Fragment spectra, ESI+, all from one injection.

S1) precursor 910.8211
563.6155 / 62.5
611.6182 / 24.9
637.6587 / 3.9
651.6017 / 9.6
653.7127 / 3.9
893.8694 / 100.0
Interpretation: Ion formula probably C59H108NO5+. This ion alone may not settle the call. Some main peaks are unassigned, so the spectrum may be mixed. Eluted at 4297 s.

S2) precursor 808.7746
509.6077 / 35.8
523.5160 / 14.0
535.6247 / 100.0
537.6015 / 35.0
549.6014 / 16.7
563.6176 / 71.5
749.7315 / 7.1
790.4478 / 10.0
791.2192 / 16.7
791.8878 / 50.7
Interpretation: Ion formula probably C51H102NO5+. A better scan would help confirm this. Eluted at 4303 s.

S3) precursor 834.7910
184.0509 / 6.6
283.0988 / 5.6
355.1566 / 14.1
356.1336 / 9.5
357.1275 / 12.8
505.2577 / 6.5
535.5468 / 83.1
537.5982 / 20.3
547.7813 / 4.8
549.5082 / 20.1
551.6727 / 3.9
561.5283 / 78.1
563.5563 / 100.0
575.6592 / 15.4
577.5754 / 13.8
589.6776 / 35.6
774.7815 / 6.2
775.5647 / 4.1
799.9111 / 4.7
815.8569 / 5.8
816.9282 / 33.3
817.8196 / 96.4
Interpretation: Ion formula probably C53H104NO5+. Eluted at 4305 s.

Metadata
Sample origin: Homo sapiens
Instrument: LTQ Orbitrap Velos
Study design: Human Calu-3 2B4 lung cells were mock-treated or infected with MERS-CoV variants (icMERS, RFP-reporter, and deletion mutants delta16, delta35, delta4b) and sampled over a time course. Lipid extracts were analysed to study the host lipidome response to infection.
Run details: method: lipidomics, positive mode; treatment: icMERS-CoV infection; time: 12 hours; material: Calu-3 2B4 cells
Title: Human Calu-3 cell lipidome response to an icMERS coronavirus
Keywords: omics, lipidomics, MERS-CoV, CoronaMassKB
